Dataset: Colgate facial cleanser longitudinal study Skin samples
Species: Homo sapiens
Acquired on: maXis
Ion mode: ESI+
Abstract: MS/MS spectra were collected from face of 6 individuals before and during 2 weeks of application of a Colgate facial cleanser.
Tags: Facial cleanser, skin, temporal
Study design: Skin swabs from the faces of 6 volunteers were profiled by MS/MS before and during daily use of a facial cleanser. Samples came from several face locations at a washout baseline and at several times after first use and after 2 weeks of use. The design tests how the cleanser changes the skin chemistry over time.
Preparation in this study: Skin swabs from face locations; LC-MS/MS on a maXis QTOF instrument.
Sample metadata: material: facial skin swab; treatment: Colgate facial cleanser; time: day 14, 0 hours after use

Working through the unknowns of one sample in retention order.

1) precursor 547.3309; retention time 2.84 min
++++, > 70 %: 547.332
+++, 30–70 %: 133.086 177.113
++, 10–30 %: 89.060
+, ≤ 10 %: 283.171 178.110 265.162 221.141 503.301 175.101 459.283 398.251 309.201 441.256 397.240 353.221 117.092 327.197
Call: [M+H]+ of C24H50O13; best candidate, uncertain: dodecaethylene glycol, OCCOCCOCCOCCOCCOCCOCCOCCOCCOCCOCCOCCO. This scan alone may not settle the call. (p = 0.56).
Structure candidates for C24H50O13 [M+H]+, most likely first: 0.56 dodecaethylene glycol, OCCOCCOCCOCCOCCOCCOCCOCCOCCOCCOCCOCCO; 0.10 OCCOCCOCCOCCOCCOCCCCOCCOCCOCCOCCOCCOO; 0.04 COC(COCCOCCOCCOCCOCCOCCOCCOCCOCCOCCO)OC; 0.30 not listed

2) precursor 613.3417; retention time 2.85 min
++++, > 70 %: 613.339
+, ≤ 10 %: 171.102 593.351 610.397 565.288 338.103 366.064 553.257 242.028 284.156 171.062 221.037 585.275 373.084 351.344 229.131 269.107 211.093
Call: Tentative composition C26H54NaO14+. This ion alone may not settle the call.

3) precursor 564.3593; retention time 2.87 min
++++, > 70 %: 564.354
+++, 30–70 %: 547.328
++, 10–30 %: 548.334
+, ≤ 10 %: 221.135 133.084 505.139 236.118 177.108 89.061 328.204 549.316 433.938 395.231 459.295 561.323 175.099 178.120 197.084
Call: dodecaethylene glycol, OCCOCCOCCOCCOCCOCCOCCOCCOCCOCCOCCOCCO; C24H50O13, [M+NH4]+. No standard was run. Likely class: Organooxygen compounds. This scan alone may not settle the call. (p = 0.91).
Structure candidates for C24H50O13 [M+NH4]+, most likely first: 0.91 dodecaethylene glycol, OCCOCCOCCOCCOCCOCCOCCOCCOCCOCCOCCOCCO; 0.09 not listed

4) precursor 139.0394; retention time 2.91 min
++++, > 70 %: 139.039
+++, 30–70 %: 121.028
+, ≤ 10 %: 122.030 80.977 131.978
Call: Mass differences fit H2O to 121.028. C7H7O3+; most likely C7H6O3 as [M+H]+. No structure assigned. (p = 0.71).
Structure candidates for C7H6O3 [M+H]+, most likely first: 0.15 Salicylic acid, O=C(O)c1ccccc1O; 0.85 not listed

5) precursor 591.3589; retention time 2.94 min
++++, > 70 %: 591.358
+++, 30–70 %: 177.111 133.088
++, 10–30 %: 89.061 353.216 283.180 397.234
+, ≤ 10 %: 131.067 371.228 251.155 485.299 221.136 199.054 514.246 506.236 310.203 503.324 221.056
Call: Likely HO-PEG13-OH, OCCOCCOCCOCCOCCOCCOCCOCCOCCOCCOCCOCCOCCO (C26H54O14, [M+H]+).

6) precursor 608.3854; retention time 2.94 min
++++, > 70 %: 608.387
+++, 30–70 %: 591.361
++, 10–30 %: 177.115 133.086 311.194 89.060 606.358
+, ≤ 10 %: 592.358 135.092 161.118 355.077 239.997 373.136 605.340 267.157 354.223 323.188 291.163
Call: Mass differences fit NH3 to 591.361. Tentative composition C26H58NO14+. (p = 0.75)

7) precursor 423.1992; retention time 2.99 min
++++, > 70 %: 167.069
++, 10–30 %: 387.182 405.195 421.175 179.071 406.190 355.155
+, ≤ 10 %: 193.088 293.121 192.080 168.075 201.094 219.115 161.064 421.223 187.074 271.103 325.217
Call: C22H31O8+; most likely C22H30O8 as [M+H]+. No structure assigned. (p = 0.81).
Structure candidates for C22H30O8 [M+H]+, most likely first: 0.37 5,5'-Dimethoxysecoisolariciresinol, COc1cc(CC(CO)C(CO)Cc2cc(OC)c(O)c(OC)c2)cc(OC)c1O; 0.03 1,4-bis(3,4,5-trimethoxyphenyl)butane-1,4-diol, COc1cc(C(O)CCC(O)c2cc(OC)c(OC)c(OC)c2)cc(OC)c1OC; 0.60 not listed

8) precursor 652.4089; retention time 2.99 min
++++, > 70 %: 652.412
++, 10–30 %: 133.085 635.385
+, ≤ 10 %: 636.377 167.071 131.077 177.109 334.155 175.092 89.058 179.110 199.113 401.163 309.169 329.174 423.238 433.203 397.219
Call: Mass differences fit NH3 to 635.385. Tentative composition C28H62NO15+. (p = 0.58)

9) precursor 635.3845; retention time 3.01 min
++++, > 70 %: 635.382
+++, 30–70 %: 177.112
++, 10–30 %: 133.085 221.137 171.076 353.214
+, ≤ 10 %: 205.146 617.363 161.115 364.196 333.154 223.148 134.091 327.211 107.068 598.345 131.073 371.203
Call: Tentative composition C28H59O15+. This scan alone may not settle the call.

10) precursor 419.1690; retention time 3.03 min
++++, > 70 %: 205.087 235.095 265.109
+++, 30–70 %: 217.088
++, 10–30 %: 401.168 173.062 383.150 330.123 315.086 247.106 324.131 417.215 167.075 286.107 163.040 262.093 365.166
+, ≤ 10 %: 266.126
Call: Mass differences fit 2 H2O to 383.150. [M+H]+ of C22H26O8; a weak lead is syringaresinol, COc1cc(C2OCC3C(c4cc(OC)c(O)c(OC)c4)OCC23)cc(OC)c1O or something close to it.

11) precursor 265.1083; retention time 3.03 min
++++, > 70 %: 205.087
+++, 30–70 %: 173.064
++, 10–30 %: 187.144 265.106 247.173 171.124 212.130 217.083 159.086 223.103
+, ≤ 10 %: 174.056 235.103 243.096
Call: Mass differences fit C2H4O2 to 205.087. Composition C14H17O5+; not identified further. This scan alone may not settle the call.

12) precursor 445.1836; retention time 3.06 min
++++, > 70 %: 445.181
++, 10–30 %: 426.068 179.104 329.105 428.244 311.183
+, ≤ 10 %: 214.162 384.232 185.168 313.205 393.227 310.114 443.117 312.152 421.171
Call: Tentative composition C22H30NaO8+. This scan alone may not settle the call.

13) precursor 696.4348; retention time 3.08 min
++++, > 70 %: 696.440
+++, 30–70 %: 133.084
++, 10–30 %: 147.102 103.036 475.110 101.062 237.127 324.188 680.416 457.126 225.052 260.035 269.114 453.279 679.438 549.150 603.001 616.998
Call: Composition C30H66NO16+; not identified further. This scan alone may not settle the call.

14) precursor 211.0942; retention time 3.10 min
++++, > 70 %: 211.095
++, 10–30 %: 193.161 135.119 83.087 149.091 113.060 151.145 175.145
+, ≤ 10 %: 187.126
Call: Tentative composition C9H16NaO4+. This scan alone may not settle the call.

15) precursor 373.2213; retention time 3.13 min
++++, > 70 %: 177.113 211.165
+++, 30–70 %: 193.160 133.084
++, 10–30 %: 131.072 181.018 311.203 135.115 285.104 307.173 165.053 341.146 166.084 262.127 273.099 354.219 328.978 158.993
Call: Mass differences fit C6H12O6 to 193.160. Composition C19H33O7+; not identified further. This scan alone may not settle the call. Much of the strong signal is not assigned to this ion.

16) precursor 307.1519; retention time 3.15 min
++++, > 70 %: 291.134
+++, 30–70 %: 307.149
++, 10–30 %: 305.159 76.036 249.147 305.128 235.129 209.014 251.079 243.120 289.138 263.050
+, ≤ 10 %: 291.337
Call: Tentative composition C15H24NaO5+. This scan alone may not settle the call.

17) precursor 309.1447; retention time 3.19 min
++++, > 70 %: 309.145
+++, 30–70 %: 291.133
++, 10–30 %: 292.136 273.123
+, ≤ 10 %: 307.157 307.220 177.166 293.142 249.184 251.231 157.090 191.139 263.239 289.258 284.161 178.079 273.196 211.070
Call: Mass differences fit H2O to 291.133, 2 H2O to 273.123. Formula candidates: C15H21N2O5+, score 0.65. If right, neutral C15H20N2O5, [M+H]+. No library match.

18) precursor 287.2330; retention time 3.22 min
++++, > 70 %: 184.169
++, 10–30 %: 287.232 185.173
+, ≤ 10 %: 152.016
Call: [M+H]+ of C15H30N2O3; best candidate, uncertain: carboxymethyl-dimethyl-[3-(octanoylamino)propyl]azanium, CCCCCCCC(=O)NCCC[N+](C)(C)CC(=O)[O-]. This scan alone may not settle the call. (p = 0.70).
Structure candidates for C15H30N2O3 [M+H]+, most likely first: 0.70 carboxymethyl-dimethyl-[3-(octanoylamino)propyl]azanium, CCCCCCCC(=O)NCCC[N+](C)(C)CC(=O)[O-]; 0.30 not listed

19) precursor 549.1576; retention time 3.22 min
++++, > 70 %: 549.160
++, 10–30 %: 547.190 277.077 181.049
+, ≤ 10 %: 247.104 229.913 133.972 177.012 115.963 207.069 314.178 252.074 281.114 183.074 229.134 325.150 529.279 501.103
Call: Tentative composition C24H30NaO13+. This scan alone may not settle the call.

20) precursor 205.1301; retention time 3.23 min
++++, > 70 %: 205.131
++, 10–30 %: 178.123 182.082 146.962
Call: Composition C10H18N2NaO+; not identified further. This scan alone may not settle the call.

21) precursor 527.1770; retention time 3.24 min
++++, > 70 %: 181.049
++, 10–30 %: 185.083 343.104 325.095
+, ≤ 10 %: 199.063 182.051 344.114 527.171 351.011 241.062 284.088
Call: C24H31O13+; most likely C24H30O13 as [M+H]+. No structure assigned. This scan alone may not settle the call. (p = 0.77).
Structure candidates for C24H30O13 [M+H]+, most likely first: 0.16 COc1cc(C(=O)OCC2OC(Oc3cc(OC)c(OC)c(OC)c3)C(O)C(O)C2O)cc(OC)c1O; 0.84 not listed

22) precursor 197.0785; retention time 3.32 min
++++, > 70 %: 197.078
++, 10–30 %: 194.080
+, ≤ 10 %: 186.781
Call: Composition C8H14NaO4+; not identified further. This scan alone may not settle the call.

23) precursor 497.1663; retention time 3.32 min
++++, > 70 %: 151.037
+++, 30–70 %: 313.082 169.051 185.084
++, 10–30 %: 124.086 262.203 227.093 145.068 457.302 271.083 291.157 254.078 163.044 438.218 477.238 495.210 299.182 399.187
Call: Tentative composition C23H29O12+. This scan alone may not settle the call. Much of the strong signal is not assigned to this ion.

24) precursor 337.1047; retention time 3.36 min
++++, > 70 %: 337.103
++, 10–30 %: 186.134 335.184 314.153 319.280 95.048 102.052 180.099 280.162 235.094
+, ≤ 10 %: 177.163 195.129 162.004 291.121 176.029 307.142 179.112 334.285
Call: Tentative composition C18H18NaO5+. This ion alone may not settle the call.

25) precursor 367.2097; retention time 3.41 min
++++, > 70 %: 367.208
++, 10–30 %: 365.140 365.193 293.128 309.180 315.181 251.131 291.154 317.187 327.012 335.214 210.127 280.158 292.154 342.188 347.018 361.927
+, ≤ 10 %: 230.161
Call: Tentative composition C18H32NaO6+. This scan alone may not settle the call. Much of the strong signal is not assigned to this ion.
